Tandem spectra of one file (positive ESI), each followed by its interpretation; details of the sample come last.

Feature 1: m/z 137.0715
minor [5-25%]: 128.951 96.045 [C5H6NO+] 80.948 110.060 [C6H8NO+] 111.055 [C5H7N2O+] 55.935 91.054 82.065 [C5H8N+] 113.964 109.076 [C6H9N2+] 72.937 93.070
major [25-60%]: 95.060 [C5H7N2+]
dominant [>60%]: 137.071 [C7H9N2O+ (precursor)]
Assignment: Best ion formula, uncertain: C7H9N2O+. tR 0.2 min.

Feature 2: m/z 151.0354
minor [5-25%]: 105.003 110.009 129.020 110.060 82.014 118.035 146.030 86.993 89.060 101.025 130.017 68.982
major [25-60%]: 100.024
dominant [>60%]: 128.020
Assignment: Likely magnesium adduct ion: MgC5H7N2O2+. tR 0.3 min.

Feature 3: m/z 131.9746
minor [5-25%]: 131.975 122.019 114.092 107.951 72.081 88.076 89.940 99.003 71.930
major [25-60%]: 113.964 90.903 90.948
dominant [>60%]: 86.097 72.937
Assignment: Likely iron adduct ion: FeC2H6NO2+. tR 0.3 min.

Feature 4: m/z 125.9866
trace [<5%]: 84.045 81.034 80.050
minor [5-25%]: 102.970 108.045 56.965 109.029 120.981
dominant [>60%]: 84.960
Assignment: Likely calcium adduct ion: CaC3H4NO2+. tR 0.3 min.

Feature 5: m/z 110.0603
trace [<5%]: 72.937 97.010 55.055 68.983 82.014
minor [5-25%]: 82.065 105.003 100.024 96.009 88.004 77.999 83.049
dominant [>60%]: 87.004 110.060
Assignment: Best ion formula, uncertain: C6H8NO+. This scan alone may not settle the call. Some main peaks are unassigned, so the spectrum may be mixed. tR 0.3 min.

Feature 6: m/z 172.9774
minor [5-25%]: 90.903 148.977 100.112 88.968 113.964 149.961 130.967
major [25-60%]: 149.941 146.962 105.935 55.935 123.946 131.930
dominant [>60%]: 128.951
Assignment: Reads as inorganic or metal-containing ion. tR 0.3 min.

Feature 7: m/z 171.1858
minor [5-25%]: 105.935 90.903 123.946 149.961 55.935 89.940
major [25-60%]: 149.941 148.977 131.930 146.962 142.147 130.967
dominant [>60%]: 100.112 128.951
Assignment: C10H23N2+; most likely C10H22N2 as [M+H]+. No structure assigned. Some main peaks are unassigned, so the spectrum may be mixed. tR 0.3 min.

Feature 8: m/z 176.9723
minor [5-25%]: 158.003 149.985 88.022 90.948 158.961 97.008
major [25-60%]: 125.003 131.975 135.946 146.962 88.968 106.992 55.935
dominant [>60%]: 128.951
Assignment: Reads as inorganic or metal-containing ion. tR 0.3 min.

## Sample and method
MS platform: Q Exactive
Run type: blank
Title: Mono-Colonized GF Reporter Mice
Repository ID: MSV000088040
